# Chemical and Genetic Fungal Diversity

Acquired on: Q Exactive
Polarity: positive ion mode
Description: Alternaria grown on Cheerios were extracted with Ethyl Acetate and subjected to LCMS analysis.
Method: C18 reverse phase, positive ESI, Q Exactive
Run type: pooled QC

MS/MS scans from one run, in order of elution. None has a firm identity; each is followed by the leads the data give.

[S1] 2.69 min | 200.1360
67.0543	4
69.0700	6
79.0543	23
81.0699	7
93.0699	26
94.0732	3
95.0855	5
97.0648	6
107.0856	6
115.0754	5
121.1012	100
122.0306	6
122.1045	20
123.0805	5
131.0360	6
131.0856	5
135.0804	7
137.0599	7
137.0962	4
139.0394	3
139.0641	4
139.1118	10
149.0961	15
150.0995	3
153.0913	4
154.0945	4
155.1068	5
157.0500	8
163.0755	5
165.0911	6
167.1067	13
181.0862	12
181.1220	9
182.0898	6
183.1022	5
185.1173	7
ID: Likely formula C11H18O3 ([M+H]+, ion C11H19O3+). The selected precursor is its M+1 isotope peak. Estimated probability 0.89.

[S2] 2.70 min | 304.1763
69.0336	3
102.0915	2
113.0598	100	C6H9O2+
114.0629	3
153.0548	3
156.0334	2
163.0731	3
186.1127	2
236.0594	5
238.0749	5
240.1079	2
254.0701	13
263.0903	2
282.0653	13
300.0753	5
ID: Tentatively C=C(C)C(=O)OCCOCCOCCOC(=O)C(=C)C (C14H22O6, [M+NH4]+). Estimated probability 0.63.
Candidates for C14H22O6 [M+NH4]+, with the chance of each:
  C=C(C)C(=O)OCCOCCOCCOC(=O)C(=C)C (0.63)
  none of these (0.37)

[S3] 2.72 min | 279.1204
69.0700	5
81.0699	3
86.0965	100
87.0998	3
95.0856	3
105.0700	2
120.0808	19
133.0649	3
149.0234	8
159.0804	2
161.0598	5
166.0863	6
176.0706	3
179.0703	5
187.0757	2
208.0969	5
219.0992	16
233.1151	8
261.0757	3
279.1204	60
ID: Precursor loses C2H4O2 to 219.0992. Low-mass fragments fit 120.0808 C8H10N+, 86.0965 C5H12N+. Commonly read as 120.0808 (phenylalanine immonium), 86.0965 (leucine or isoleucine immonium), though other structures fit.

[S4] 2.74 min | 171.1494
55.0546	7	C4H7+
56.9651	9
67.0544	23	C5H7+
69.0700	5	C5H9+
71.0492	3	C4H7O+
72.0445	32	C3H6NO+ loss of C6H13N
79.0543	3	C6H7+ loss of C3H12N2O
81.0700	5	C6H9+ loss of C3H10N2O
83.0855	14	C6H11+ loss of C3H8N2O
89.0710	61	C3H9N2O+ loss of C6H10
93.0699	6	C7H9+ loss of C2H10N2O
95.0856	5	C7H11+ loss of C2H8N2O
97.0648	4	C6H9O+ loss of C3H10N2
97.1012	5	C7H13+ loss of C2H6N2O
107.0856	8	C8H11+ loss of CH8N2O
109.1012	52	C8H13+ loss of CH6N2O
111.0442	7
111.0805	7	C7H11O+ loss of C2H8N2
119.0855	4
125.0598	12
125.0962	9	C8H13O+ loss of CH6N2
128.0305	5
130.9664	3
135.0805	4
135.1170	3
136.0284	4
137.0360	18
137.0963	3
143.0856	7
148.0186	6
148.9771	8
153.0548	5
153.0911	7
155.1066	7
163.0755	4
171.1492	100	precursor
ID: Likely formula C9H18N2O ([M+H]+, ion C9H19N2O+). Estimated probability 0.89.

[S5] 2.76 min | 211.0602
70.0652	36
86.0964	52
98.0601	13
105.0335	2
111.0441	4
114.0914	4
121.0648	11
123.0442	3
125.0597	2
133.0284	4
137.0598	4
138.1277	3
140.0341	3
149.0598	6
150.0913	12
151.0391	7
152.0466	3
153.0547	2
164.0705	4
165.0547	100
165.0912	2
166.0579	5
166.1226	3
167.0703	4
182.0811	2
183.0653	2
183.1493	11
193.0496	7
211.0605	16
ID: Precursor loses CH2O2 to 165.0547. Low-mass fragments fit 121.0648 C8H9O+.

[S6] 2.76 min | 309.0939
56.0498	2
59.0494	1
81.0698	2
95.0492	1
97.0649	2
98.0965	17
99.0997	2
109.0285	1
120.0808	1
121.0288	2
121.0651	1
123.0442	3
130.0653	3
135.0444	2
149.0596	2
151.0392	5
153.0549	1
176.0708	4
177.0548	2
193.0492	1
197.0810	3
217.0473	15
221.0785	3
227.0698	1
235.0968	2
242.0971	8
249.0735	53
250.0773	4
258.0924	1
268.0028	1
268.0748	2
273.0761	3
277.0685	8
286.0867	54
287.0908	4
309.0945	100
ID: Likely formula C13H18O7 ([M+Na]+, ion C13H18NaO7+).

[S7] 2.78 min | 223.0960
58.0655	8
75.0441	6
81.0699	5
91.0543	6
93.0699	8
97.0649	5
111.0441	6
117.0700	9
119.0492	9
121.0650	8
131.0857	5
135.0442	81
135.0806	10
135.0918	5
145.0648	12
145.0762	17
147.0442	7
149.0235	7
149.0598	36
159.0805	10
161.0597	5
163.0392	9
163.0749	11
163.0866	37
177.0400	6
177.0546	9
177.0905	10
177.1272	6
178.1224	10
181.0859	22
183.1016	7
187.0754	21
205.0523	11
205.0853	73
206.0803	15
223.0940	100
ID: Precursor loses H2O to 205.0853, 2 H2O to 187.0754, C2H2O to 181.0859, C2H4O2 to 163.0749. Low-mass fragments fit 145.0762 C9H9N2+, 135.0806 C9H11O+, 131.0857 C10H11+, 121.0650 C8H9O+, 117.0700 C9H9+, 111.0441 C6H7O2+, 97.0649 C6H9O+, 93.0699 C7H9+, 91.0543 C7H7+, 81.0699 C6H9+, 75.0441 C3H7O2+, 58.0655 C3H8N+.

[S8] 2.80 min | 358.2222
81.0700	7	C6H9+
87.0441	29	C4H7O2+
104.0707	5	C4H10NO2+
111.0439	3
115.0390	5	C5H7O3+
123.1169	25	C9H15+
144.1020	100	C7H14NO2+
145.1055	5
170.1176	4	C9H16NO2+
358.2226	47	precursor
ID: Likely formula C18H31NO6 ([M+H]+, ion C18H32NO6+). Estimated probability 0.71.
